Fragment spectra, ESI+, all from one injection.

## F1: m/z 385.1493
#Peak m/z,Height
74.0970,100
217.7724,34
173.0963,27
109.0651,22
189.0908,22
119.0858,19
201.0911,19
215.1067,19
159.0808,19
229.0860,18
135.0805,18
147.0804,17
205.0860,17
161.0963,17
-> Ion formula probably C18H25O9+. Estimated probability 0.62. Elutes at 246 s.
Assigned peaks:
  109.0651 C7H9O+
  119.0858 C9H11+
  135.0805 C9H11O+
  147.0804 C10H11O+
  159.0808 C11H11O+
  161.0963 C11H13O+
  173.0963 C12H13O+
  189.0908 C12H13O2+
  201.0911 C13H13O2+
  205.0860 C12H13O3+
  215.1067 C14H15O2+

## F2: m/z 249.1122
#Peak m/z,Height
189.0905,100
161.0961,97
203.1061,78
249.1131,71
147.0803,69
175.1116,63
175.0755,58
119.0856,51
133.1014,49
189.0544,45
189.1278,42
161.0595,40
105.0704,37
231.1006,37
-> The ion is C14H17O4+. Estimated probability 1.00. Elutes at 277 s.
Assigned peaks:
  105.0704 C8H9+
  119.0856 C9H11+
  133.1014 C10H13+
  147.0803 C10H11O+
  161.0595 C10H9O2+ loss of C4H8O2
  161.0961 C11H13O+ loss of C3H4O3
  175.0755 C11H11O2+ loss of C3H6O2
  175.1116 C12H15O+ loss of C2H2O3
  189.0544 C11H9O3+ loss of C3H8O
  249.1131 precursor

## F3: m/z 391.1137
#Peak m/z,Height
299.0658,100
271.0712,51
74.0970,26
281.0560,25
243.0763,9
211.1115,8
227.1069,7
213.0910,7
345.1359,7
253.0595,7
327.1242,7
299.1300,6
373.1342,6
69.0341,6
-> Small ions: 74.0970 C4H12N+, 69.0341 C4H5O+. No formula scored well. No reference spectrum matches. Elutes at 212 s.

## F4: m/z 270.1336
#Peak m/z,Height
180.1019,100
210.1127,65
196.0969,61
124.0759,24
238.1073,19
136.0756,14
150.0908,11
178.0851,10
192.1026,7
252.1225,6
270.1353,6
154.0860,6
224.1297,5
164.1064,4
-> C13H20NO5+; most likely C13H19NO5 as [M+H]+. No structure assigned. Estimated probability 0.83. Elutes at 268 s.
Assigned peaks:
  124.0759 C7H10NO+
  136.0756 C8H10NO+
  150.0908 C9H12NO+
  154.0860 C8H12NO2+
  180.1019 C10H14NO2+ loss of C3H6O3
  192.1026 C11H14NO2+ loss of C2H6O3
  196.0969 C10H14NO3+ loss of C3H6O2
  210.1127 C11H16NO3+ loss of C2H4O2
  224.1297 C12H18NO3+ loss of CH2O2
  238.1073 C12H16NO4+ loss of CH4O
  270.1353 precursor

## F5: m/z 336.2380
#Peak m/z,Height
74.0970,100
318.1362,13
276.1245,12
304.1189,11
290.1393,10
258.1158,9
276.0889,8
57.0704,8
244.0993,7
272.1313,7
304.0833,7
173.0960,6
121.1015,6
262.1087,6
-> Small ions: 121.1015 C9H13+, 74.0970 C4H12N+, 57.0704 C4H9+. No formula scored well. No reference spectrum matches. Elutes at 253 s.

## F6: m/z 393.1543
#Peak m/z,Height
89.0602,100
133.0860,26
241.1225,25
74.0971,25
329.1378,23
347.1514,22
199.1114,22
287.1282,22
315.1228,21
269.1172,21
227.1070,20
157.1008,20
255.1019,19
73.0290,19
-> C20H25O8+; most likely C20H24O8 as [M+H]+. No structure assigned. Estimated probability 0.88. Elutes at 265 s.
Assigned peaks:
  73.0290 C3H5O2+
  89.0602 C4H9O2+
  133.0860 C6H13O3+
  157.1008 C12H13+
  199.1114 C14H15O+
  227.1070 C15H15O2+
  241.1225 C16H17O2+
  255.1019 C16H15O3+
  269.1172 C17H17O3+
  287.1282 C17H19O4+
  315.1228 C18H19O5+ loss of C2H6O3

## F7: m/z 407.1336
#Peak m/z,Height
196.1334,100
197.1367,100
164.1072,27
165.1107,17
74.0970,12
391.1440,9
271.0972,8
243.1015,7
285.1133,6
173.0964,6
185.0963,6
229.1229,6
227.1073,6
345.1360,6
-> Small ions: 164.1072 C10H14NO+, 74.0970 C4H12N+. No formula scored well. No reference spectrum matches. Elutes at 237 s.

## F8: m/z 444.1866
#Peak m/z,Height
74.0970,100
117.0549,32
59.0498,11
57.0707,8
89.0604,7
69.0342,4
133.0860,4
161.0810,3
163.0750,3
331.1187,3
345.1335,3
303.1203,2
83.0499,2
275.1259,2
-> Formula candidates: C20H30NO10+ (score 0.69, explains 65%). Under C20H30NO10+: main product ions: 117.0549 C5H9O3+, 89.0604 C4H9O2+, 59.0498 C3H7O+, 57.0707 C4H9+. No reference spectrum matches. Elutes at 270 s.

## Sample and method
Source given for the study: environmental samples
Acquired on: Q Exactive HF
Preparation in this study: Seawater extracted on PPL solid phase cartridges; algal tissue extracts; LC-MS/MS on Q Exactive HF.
Material: seawater dissolved organic matter
Setting: kelp forest site 1
Water position: Mid_water
Extract: PPL solid phase extraction
Dataset: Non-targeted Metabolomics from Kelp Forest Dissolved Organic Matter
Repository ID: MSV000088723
